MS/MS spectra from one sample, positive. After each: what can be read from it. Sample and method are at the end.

MsmsSpectrum(spectrum="F1", parent_mz=376.2328, mzs=[88.1118, 293.1863, 302.1863, 99.0437, 97.0646, 113.0598, 109.0650, 77.0519, 112.1441, 58.0651], intensities=[999, 908, 724, 507, 477, 452, 426, 420, 418, 396], annotation=["C5H14N+", "", "", "C5H7O2+", "C6H9O+", "C6H9O2+", "C7H9O+", "", "", "C3H8N+"])
Result: Best ion formula, uncertain: C18H34NO7+. Another ion of the same compound would help confirm this. Confidence 0.80. The spectrum may be mixed. It comes off at 56 s. Energy setting: 30.

MsmsSpectrum(spectrum="F2", parent_mz=281.2110, mzs=[135.0801, 69.0333, 107.0853, 111.0440, 57.0335, 85.0283, 83.0492, 91.0388, 129.0546, 104.9920], intensities=[999, 269, 248, 124, 114, 114, 93, 84, 82, 77], annotation=["C9H11O+ (loss of C8H18O2)", "C4H5O+", "C8H11+ (loss of C9H18O3)", "C6H7O2+ (loss of C11H22O)", "C3H5O+", "C4H5O2+ (loss of C13H24O)", "C5H7O+ (loss of C12H22O2)", "C3H7O3+ (loss of C14H22)", "C6H9O3+ (loss of C11H20)", ""])
Result: Best ion formula, uncertain: C17H29O3+. Confidence 0.74. The spectrum may be mixed. It comes off at 56 s. Energy setting: 30.
Chance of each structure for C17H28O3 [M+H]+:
Dihydropanaxacol, CCCCCCCC(O)C(O)CC#CC#CC(O)CC, p=0.12
something else, p=0.88

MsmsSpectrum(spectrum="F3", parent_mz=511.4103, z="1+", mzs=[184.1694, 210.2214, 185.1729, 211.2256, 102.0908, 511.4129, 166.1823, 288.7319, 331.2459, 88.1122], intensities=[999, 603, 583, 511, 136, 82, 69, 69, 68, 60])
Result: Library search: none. No formula scored well. Fragments with one fitting formula: 102.0908 C5H12NO+, 88.1122 C5H14N+. It comes off at 56 s. Energy setting: 30.

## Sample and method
Mass spectrometer: Thermo Orbitrap ID-X Tribrid
Run type: pooled QC
Method: positive mode lipidomics, C18
Sample: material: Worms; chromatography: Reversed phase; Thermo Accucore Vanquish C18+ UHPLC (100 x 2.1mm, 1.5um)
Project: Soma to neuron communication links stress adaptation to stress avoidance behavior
